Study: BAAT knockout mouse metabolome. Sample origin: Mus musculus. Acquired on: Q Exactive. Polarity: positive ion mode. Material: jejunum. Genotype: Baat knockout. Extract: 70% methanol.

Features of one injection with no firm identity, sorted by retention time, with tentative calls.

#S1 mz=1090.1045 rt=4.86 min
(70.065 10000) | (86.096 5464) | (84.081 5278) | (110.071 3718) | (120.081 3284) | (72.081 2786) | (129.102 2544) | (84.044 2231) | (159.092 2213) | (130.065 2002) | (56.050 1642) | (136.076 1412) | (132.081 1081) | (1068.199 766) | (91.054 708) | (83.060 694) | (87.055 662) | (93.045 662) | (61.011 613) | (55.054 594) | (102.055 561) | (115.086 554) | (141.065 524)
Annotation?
Fragments with one fitting formula: 159.092 C10H11N2+, 141.065 C6H9N2O2+, 136.076 C8H10NO+, 132.081 C9H10N+, 130.065 C9H8N+, 129.102 C6H13N2O+, 120.081 C8H10N+, 115.086 C5H11N2O+, 110.071 C5H8N3+, 102.055 C4H8NO2+, 93.045 C5H5N2+, 91.054 C7H7+, 87.055 C3H7N2O+, 86.096 C5H12N+, 84.081 C5H10N+, 84.044 C4H6NO+, 83.060 C4H7N2+, 72.081 C4H10N+, 70.065 C4H8N+, 56.050 C3H6N+, 55.054 C4H7+. Possible markers: 159.092 (tryptophan immonium), 130.065 (indole methylene), 120.081 (phenylalanine immonium). No formula scored well. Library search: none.

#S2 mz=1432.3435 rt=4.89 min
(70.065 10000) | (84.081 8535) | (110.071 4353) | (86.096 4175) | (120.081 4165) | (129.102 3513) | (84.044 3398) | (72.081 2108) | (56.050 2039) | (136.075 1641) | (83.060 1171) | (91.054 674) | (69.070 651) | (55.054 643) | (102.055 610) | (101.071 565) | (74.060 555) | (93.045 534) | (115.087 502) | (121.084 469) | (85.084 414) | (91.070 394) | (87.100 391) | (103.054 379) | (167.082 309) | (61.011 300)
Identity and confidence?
Fragments with one fitting formula: 136.075 C8H10NO+, 129.102 C6H13N2O+, 120.081 C8H10N+, 115.087 C5H11N2O+, 110.071 C5H8N3+, 102.055 C4H8NO2+, 101.071 C4H9N2O+, 93.045 C5H5N2+, 91.054 C7H7+, 86.096 C5H12N+, 84.081 C5H10N+, 84.044 C4H6NO+, 83.060 C4H7N2+, 74.060 C3H8NO+, 72.081 C4H10N+, 70.065 C4H8N+, 69.070 C5H9+, 56.050 C3H6N+, 55.054 C4H7+. Possible markers: 136.075 (tyrosine immonium), 120.081 (phenylalanine immonium), 110.071 (histidine immonium). No formula scored well. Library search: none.

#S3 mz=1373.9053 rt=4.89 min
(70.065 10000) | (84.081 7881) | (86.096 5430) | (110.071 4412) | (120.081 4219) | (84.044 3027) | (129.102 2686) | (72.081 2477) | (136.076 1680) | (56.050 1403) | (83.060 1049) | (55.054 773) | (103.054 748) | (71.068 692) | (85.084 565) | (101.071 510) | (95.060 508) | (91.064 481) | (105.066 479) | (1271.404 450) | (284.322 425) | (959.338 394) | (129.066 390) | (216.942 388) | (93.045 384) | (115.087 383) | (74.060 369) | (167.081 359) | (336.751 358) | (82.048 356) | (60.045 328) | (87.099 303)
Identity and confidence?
Fragments with one fitting formula: 136.076 C8H10NO+, 129.102 C6H13N2O+, 120.081 C8H10N+, 110.071 C5H8N3+, 103.054 C8H7+, 101.071 C4H9N2O+, 95.060 C5H7N2+, 86.096 C5H12N+, 84.081 C5H10N+, 84.044 C4H6NO+, 83.060 C4H7N2+, 72.081 C4H10N+, 70.065 C4H8N+, 56.050 C3H6N+, 55.054 C4H7+. Possible markers: 136.076 (tyrosine immonium), 120.081 (phenylalanine immonium), 110.071 (histidine immonium). No formula scored well. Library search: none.

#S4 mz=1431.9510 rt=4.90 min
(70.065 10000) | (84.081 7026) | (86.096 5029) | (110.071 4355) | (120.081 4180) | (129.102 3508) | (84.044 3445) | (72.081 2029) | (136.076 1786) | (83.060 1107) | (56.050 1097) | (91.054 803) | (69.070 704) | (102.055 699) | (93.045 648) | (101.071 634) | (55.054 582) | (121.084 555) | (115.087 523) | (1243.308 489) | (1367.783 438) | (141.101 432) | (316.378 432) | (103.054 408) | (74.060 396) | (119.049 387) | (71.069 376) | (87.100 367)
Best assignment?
Fragments with one fitting formula: 136.076 C8H10NO+, 129.102 C6H13N2O+, 120.081 C8H10N+, 115.087 C5H11N2O+, 110.071 C5H8N3+, 102.055 C4H8NO2+, 101.071 C4H9N2O+, 93.045 C5H5N2+, 91.054 C7H7+, 86.096 C5H12N+, 84.081 C5H10N+, 84.044 C4H6NO+, 83.060 C4H7N2+, 72.081 C4H10N+, 70.065 C4H8N+, 69.070 C5H9+, 56.050 C3H6N+, 55.054 C4H7+. Possible markers: 136.076 (tyrosine immonium), 120.081 (phenylalanine immonium), 110.071 (histidine immonium). No formula scored well. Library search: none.

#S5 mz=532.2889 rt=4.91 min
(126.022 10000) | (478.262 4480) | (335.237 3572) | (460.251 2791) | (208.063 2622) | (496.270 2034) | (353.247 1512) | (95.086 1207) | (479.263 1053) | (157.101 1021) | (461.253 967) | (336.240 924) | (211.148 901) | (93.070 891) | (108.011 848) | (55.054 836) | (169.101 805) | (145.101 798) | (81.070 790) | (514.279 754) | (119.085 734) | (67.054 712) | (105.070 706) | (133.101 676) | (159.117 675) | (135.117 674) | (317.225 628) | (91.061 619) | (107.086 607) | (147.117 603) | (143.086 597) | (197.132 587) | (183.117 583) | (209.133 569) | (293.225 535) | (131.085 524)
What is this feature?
Fragments with one fitting formula: 169.101 C13H13+, 159.117 C12H15+, 157.101 C12H13+, 147.117 C11H15+, 145.101 C11H13+, 143.086 C11H11+, 135.117 C10H15+, 133.101 C10H13+, 131.085 C10H11+, 119.085 C9H11+, 107.086 C8H11+, 105.070 C8H9+, 95.086 C7H11+, 93.070 C7H9+, 81.070 C6H9+, 67.054 C5H7+, 55.054 C4H7+. No formula scored well. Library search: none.

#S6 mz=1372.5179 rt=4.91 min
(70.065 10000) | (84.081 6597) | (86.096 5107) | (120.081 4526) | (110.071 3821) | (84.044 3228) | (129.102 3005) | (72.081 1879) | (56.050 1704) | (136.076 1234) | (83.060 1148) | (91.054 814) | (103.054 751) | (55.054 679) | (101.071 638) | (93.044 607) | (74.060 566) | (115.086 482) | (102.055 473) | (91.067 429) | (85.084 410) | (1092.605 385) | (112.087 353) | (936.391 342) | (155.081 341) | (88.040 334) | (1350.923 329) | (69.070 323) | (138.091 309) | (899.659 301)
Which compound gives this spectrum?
Fragments with one fitting formula: 136.076 C8H10NO+, 129.102 C6H13N2O+, 120.081 C8H10N+, 110.071 C5H8N3+, 103.054 C8H7+, 101.071 C4H9N2O+, 93.044 C5H5N2+, 91.054 C7H7+, 86.096 C5H12N+, 84.081 C5H10N+, 84.044 C4H6NO+, 83.060 C4H7N2+, 74.060 C3H8NO+, 72.081 C4H10N+, 70.065 C4H8N+, 56.050 C3H6N+, 55.054 C4H7+. Possible markers: 120.081 (phenylalanine immonium), 110.071 (histidine immonium), 86.096 (leucine or isoleucine immonium). No formula scored well. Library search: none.

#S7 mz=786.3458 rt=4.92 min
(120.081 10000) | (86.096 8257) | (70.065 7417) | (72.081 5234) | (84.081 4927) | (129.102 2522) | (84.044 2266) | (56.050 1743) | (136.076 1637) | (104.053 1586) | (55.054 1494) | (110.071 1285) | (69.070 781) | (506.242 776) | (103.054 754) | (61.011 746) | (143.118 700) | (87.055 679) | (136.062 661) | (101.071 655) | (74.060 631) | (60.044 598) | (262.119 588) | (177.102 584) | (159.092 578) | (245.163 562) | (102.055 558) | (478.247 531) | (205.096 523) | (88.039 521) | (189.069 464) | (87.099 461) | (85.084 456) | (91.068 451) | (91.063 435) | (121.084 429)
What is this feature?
Fragments with one fitting formula: 159.092 C10H11N2+, 143.118 C7H15N2O+, 136.076 C8H10NO+, 136.062 C5H6N5+, 129.102 C6H13N2O+, 120.081 C8H10N+, 110.071 C5H8N3+, 103.054 C8H7+, 102.055 C4H8NO2+, 101.071 C4H9N2O+, 88.039 C3H6NO2+, 87.055 C3H7N2O+, 86.096 C5H12N+, 84.081 C5H10N+, 84.044 C4H6NO+, 74.060 C3H8NO+, 72.081 C4H10N+, 70.065 C4H8N+, 69.070 C5H9+, 60.044 C2H6NO+, 56.050 C3H6N+, 55.054 C4H7+. Possible markers: 136.076 (tyrosine immonium), 120.081 (phenylalanine immonium), 86.096 (leucine or isoleucine immonium). No formula scored well. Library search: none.

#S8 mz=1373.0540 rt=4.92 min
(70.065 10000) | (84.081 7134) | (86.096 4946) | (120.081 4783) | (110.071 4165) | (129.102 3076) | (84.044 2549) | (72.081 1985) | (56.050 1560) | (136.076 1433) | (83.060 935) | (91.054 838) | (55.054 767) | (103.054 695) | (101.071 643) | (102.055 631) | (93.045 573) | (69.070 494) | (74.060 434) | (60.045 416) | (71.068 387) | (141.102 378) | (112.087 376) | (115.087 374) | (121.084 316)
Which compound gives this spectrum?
Fragments with one fitting formula: 136.076 C8H10NO+, 129.102 C6H13N2O+, 120.081 C8H10N+, 110.071 C5H8N3+, 103.054 C8H7+, 102.055 C4H8NO2+, 101.071 C4H9N2O+, 93.045 C5H5N2+, 91.054 C7H7+, 86.096 C5H12N+, 84.081 C5H10N+, 84.044 C4H6NO+, 83.060 C4H7N2+, 72.081 C4H10N+, 70.065 C4H8N+, 56.050 C3H6N+, 55.054 C4H7+. Possible markers: 120.081 (phenylalanine immonium), 110.071 (histidine immonium), 86.096 (leucine or isoleucine immonium). No formula scored well. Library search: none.
